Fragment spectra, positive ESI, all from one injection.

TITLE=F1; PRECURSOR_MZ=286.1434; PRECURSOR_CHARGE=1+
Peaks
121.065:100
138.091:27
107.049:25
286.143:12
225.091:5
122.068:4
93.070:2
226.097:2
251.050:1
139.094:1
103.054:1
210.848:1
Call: [M+H]+ of C17H19NO3, probably 3-(4-hydroxyphenyl)-N-[2-(4-hydroxyphenyl)ethyl]propanamide, O=C(CCc1ccc(O)cc1)NCCc1ccc(O)cc1. Class: Phenols. Eluted at 3.3 min.
Annotated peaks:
m/z 107.049 C7H7O+ hydroxybenzyl
m/z 121.065 C8H9O+ (piece *CCc1ccc(O)cc1)
m/z 138.091 C8H12NO+ (piece *NCCc1ccc(O)cc1)
m/z 225.091 C15H13O2+ loss of C2H7NO
m/z 286.143 C17H20NO3+ precursor
Structure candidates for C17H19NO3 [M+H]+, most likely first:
3-(4-hydroxyphenyl)-N-[2-(4-hydroxyphenyl)ethyl]propanamide, O=C(CCc1ccc(O)cc1)NCCc1ccc(O)cc1, p=72%
other, p=28%

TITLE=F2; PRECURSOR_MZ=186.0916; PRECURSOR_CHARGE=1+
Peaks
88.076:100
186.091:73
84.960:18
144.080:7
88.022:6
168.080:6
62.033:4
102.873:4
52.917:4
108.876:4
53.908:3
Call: Ion formula C12H12NO+; adduct and structure open. A better scan would help confirm this. Eluted at 3.3 min.

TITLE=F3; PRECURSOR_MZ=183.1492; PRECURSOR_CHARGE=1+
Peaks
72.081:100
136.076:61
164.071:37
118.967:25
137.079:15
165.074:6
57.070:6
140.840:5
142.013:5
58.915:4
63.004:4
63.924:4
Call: Ion formula C10H19N2O+; adduct and structure open. Much of the strong signal is not assigned to this ion. Eluted at 3.3 min.

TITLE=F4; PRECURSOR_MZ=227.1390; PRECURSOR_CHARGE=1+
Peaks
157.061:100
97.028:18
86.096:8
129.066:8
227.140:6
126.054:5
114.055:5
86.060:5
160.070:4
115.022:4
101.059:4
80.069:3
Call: Tentatively pentobarbital, CCCC(C)C1(CC)C(=O)NC(=O)NC1=O (C11H18N2O3, [M+H]+). Eluted at 3.3 min.
Annotated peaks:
m/z 86.060 C4H8NO+ loss of C7H11NO2
m/z 86.096 C5H12N+ loss of C6H7NO3
m/z 97.028 C5H5O2+ loss of C6H14N2O
m/z 114.055 C5H8NO2+ loss of C6H11NO
m/z 126.054 C6H8NO2+ loss of C5H11NO
m/z 129.066 C5H9N2O2+ loss of C6H10O
m/z 157.061 C6H9N2O3+ loss of C5H10
m/z 227.140 C11H19N2O3+ precursor
Structure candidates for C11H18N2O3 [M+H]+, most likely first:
pentobarbital, CCCC(C)C1(CC)C(=O)NC(=O)NC1=O, p=62%
Amobarbital, CCC1(CCC(C)C)C(=O)N=C(O)NC1=O, p=14%
5-ethyl-5-pentan-3-yl-1,3-diazinane-2,4,6-trione, CCC(CC)C1(CC)C(=O)NC(=O)NC1=O, p=8%
other, p=16%

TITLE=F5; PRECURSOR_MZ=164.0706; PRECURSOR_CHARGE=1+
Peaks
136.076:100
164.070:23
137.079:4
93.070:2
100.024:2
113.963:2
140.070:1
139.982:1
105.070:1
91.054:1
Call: Ion formula C9H10NO2+; adduct and structure open. A better scan would help confirm this. Eluted at 3.3 min.
Annotated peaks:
m/z 136.076 C8H10NO+ loss of CO
m/z 164.070 C9H10NO2+ precursor

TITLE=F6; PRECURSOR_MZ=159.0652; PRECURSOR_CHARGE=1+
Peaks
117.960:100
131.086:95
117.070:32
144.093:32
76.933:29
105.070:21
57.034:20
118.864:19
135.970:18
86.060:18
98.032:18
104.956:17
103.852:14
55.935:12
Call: Best ion formula, uncertain: C7H11O4+. A better scan would help confirm this. Eluted at 3.4 min.

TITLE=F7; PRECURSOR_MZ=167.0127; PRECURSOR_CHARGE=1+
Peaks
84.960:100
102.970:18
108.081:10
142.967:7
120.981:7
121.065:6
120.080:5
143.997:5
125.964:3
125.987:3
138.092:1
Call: Probably not a sample metabolite as such: calcium adduct ion, CaC5H7N2O2+. Eluted at 3.4 min.

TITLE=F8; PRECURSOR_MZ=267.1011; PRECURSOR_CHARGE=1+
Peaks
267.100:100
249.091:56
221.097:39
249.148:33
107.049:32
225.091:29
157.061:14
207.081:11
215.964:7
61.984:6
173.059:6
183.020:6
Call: Mass differences fit H2O to 249.091, C2H2O to 225.091, CH2O2 to 221.097, C2H4O2 to 207.081. Fragments with one fitting formula: 107.049 C7H7O+. No formula scored well. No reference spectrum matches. Eluted at 3.4 min.

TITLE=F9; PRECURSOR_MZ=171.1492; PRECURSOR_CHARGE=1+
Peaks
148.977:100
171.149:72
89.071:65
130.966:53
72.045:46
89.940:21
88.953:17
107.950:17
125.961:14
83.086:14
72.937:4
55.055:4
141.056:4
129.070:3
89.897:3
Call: Best ion formula, uncertain: C9H19N2O+. Eluted at 3.4 min.

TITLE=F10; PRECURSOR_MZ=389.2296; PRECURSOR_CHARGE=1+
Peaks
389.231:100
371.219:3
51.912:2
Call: Ion C21H34NaO5+, likely [M+Na]+ of C21H34O5; structure open. A better scan would help confirm this. Eluted at 3.5 min.
Annotated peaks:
m/z 371.219 C21H32NaO4+ loss of H2O
m/z 389.231 C21H34NaO5+ precursor
Structure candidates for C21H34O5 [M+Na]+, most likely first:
Arbaprostil, CCCCCC(C)(O)C=CC1C(O)CC(=O)C1CC=CCCCC(=O)O, p=40%
15(R)-15-methyl Prostaglandin D2, CCCCCC(C)(O)C=CC1C(=O)CC(O)C1CC=CCCCC(=O)O, p=3%
other, p=57%

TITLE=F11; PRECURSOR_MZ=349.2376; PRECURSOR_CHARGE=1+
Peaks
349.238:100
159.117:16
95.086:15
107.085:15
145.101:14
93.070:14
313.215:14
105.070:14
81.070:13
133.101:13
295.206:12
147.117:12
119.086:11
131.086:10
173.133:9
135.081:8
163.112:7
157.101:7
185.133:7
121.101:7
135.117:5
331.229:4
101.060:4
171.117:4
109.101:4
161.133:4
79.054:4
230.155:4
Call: Tentatively Alfadolone, CC12CC(=O)C3C(CCC4CC(O)CCC43C)C1CCC2C(=O)CO (C21H32O4, [M+H]+). Eluted at 3.5 min.
Annotated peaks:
m/z 79.054 C6H7+
m/z 81.070 C6H9+
m/z 93.070 C7H9+
m/z 95.086 C7H11+
m/z 101.060 C5H9O2+
m/z 105.070 C8H9+
m/z 107.085 C8H11+
m/z 109.101 C8H13+
m/z 119.086 C9H11+
m/z 121.101 C9H13+
m/z 131.086 C10H11+
m/z 133.101 C10H13+
m/z 135.081 C9H11O+
m/z 135.117 C10H15+
m/z 145.101 C11H13+
m/z 147.117 C11H15+
m/z 157.101 C12H13+ loss of C9H20O4
m/z 159.117 C12H15+ loss of C9H18O4
m/z 161.133 C12H17+ loss of C9H16O4
m/z 163.112 C11H15O+ loss of C10H18O3
m/z 171.117 C13H15+ loss of C8H18O4
m/z 173.133 C13H17+ loss of C8H16O4
m/z 185.133 C14H17+ loss of C7H16O4
m/z 295.206 C21H27O+ loss of 3 H2O
m/z 313.215 C21H29O2+ loss of 2 H2O
m/z 349.238 C21H33O4+ precursor
Structure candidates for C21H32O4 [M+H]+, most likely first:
Alfadolone, CC12CC(=O)C3C(CCC4CC(O)CCC43C)C1CCC2C(=O)CO, p=53%
CC(=O)C1(O)CCC2C3CCC4CC(O)CCC4(C)C3C(=O)CC21C, p=8%
other, p=39%

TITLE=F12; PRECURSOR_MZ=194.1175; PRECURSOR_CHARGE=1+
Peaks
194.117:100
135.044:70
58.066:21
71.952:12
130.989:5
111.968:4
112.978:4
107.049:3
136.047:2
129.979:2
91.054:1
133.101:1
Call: Ion C11H16NO2+, likely [M]+ of C11H16NO2; structure open. Eluted at 3.5 min.
Annotated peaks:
m/z 58.066 C3H8N+ loss of C8H8O2
m/z 107.049 C7H7O+ loss of C4H9NO
m/z 135.044 C8H7O2+ loss of C3H9N
m/z 194.117 C11H16NO2+ precursor
Structure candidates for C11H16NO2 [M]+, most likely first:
(4-carboxyphenyl)methyl-trimethylazanium, C[N+](C)(C)Cc1ccc(C(=O)O)cc1, p=48%
(3-carboxyphenyl)methyl-trimethylazanium, C[N+](C)(C)Cc1cccc(C(=O)O)c1, p=3%
other, p=49%

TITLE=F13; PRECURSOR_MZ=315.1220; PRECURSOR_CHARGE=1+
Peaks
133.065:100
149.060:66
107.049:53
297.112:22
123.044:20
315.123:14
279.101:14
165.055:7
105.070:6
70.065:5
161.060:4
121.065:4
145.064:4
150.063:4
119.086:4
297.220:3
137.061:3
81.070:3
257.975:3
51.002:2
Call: Tentatively 6-Hydroxyenterolactone, O=C1OCC(Cc2cccc(O)c2)C1Cc1cc(O)ccc1O or a related isomer (C18H18O5, [M+H]+). Class: Furanoid lignans. Eluted at 3.6 min.
Annotated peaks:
m/z 105.070 C8H9+
m/z 107.049 C7H7O+
m/z 123.044 C7H7O2+ loss of C11H12O3
m/z 133.065 C9H9O+ loss of C9H10O4
m/z 149.060 C9H9O2+ loss of C9H10O3
m/z 165.055 C9H9O3+ loss of C9H10O2
m/z 279.101 C18H15O3+ loss of 2 H2O
m/z 297.112 C18H17O4+ loss of H2O
m/z 315.123 C18H19O5+ precursor
Structure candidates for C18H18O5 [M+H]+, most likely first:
5-Hydroxyenterolactone, O=C1OCC(Cc2cccc(O)c2)C1Cc1cc(O)cc(O)c1, p=26%
4'-Hydroxyenterolactone, O=C1OCC(Cc2ccc(O)c(O)c2)C1Cc1cccc(O)c1, p=10%
4-Hydroxyenterolactone, O=C1OCC(Cc2cccc(O)c2)C1Cc1ccc(O)c(O)c1, p=8%
6'-Hydroxyenterolactone, O=C1OCC(Cc2cc(O)ccc2O)C1Cc1cccc(O)c1, p=4%
6-Hydroxyenterolactone, O=C1OCC(Cc2cccc(O)c2)C1Cc1cc(O)ccc1O, p=4%
other, p=48%

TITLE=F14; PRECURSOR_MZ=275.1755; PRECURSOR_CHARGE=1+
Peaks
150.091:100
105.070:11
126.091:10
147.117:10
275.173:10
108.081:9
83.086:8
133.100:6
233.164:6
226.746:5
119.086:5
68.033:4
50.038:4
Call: Ion C16H23N2O2+, likely [M+H]+ of C16H22N2O2; structure open. Eluted at 3.7 min.
Annotated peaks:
m/z 83.086 C6H11+ loss of C10H12N2O2
m/z 105.070 C8H9+ loss of C8H14N2O2
m/z 108.081 C7H10N+ loss of C9H13NO2
m/z 119.086 C9H11+ loss of C7H12N2O2
m/z 126.091 C7H12NO+ loss of C9H11NO
m/z 133.100 C10H13+ loss of C6H10N2O2
m/z 147.117 C11H15+ loss of C5H8N2O2
m/z 150.091 C9H12NO+ loss of C7H11NO
m/z 233.164 C14H21N2O+ loss of C2H2O
m/z 275.173 C16H23N2O2+ precursor

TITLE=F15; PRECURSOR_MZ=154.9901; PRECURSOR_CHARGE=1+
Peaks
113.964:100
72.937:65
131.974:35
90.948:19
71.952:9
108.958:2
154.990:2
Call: Likely inorganic or metal-containing ion. Eluted at 3.7 min.

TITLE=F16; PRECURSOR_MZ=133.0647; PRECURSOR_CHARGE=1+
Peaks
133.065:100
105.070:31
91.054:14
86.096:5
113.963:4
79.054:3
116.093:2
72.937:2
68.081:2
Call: Mass differences fit CO to 105.070, C2H2O to 91.054. Fragments with one fitting formula: 105.070 C8H9+, 91.054 C7H7+, 86.096 C5H12N+, 79.054 C6H7+. No formula scored well. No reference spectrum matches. Eluted at 3.7 min.

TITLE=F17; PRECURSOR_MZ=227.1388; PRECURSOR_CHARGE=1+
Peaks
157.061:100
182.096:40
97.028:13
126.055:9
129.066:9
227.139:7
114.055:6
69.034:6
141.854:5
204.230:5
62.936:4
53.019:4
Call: Tentatively pentobarbital, CCCC(C)C1(CC)C(=O)NC(=O)NC1=O (C11H18N2O3, [M+H]+). Eluted at 3.7 min.
Annotated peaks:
m/z 69.034 C4H5O+ loss of C7H14N2O2
m/z 97.028 C5H5O2+ loss of C6H14N2O
m/z 114.055 C5H8NO2+ loss of C6H11NO
m/z 126.055 C6H8NO2+ loss of C5H11NO
m/z 129.066 C5H9N2O2+ loss of C6H10O
m/z 157.061 C6H9N2O3+ loss of C5H10
m/z 227.139 C11H19N2O3+ precursor
Structure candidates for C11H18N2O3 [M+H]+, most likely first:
pentobarbital, CCCC(C)C1(CC)C(=O)NC(=O)NC1=O, p=59%
Amobarbital, CCC1(CCC(C)C)C(=O)N=C(O)NC1=O, p=14%
5-ethyl-5-pentan-3-yl-1,3-diazinane-2,4,6-trione, CCC(CC)C1(CC)C(=O)NC(=O)NC1=O, p=8%
other, p=19%

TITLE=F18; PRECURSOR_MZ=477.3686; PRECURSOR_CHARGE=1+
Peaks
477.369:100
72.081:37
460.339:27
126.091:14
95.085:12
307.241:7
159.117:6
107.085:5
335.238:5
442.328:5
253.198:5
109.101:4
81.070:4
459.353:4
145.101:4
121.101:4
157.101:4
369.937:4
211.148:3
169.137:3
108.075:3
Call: Ion C28H49N2O4+, likely [M+H]+ of C28H48N2O4; structure open. Class: Steroids and steroid derivatives. Eluted at 3.8 min.
Annotated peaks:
m/z 72.081 C4H10N+
m/z 81.070 C6H9+
m/z 95.085 C7H11+
m/z 107.085 C8H11+
m/z 109.101 C8H13+
m/z 121.101 C9H13+
m/z 126.091 C7H12NO+
m/z 145.101 C11H13+
m/z 157.101 C12H13+
m/z 159.117 C12H15+
m/z 211.148 C16H19+
m/z 477.369 C28H49N2O4+ precursor
Structure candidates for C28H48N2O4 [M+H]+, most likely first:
CC(CCC(=O)NCCCCN)C1CCC2C3C(=O)C(O)C4CC(O)CCC4(C)C3CCC12C (in silico), p=11%
CC(CCC(=O)NCCCCN)C1CCC2C3C(O)CC4CC(=O)CCC4(C)C3CC(O)C12C (in silico), p=5%
other, p=84%

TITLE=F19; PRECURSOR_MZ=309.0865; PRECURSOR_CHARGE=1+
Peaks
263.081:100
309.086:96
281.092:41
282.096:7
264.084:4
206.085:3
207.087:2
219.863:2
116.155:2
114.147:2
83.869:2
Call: [M+H]+ of C17H12N2O4, probably Flazin, O=C(O)c1cc2c([nH]c3ccccc32)c(-c2ccc(CO)o2)n1. Eluted at 3.8 min.
Annotated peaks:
m/z 263.081 C16H11N2O2+ loss of CH2O2
m/z 281.092 C16H13N2O3+ loss of CO
m/z 309.086 C17H13N2O4+ precursor
Structure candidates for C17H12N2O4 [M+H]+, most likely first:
Flazin, O=C(O)c1cc2c([nH]c3ccccc32)c(-c2ccc(CO)o2)n1, p=75%
other, p=25%

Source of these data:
Source: Rattus
Mass spectrometer: Q Exactive
Preparation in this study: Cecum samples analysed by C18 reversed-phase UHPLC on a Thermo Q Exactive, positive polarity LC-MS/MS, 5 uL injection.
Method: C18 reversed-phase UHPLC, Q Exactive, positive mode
Material: cecum
Data set: SEED - Rat Cecum
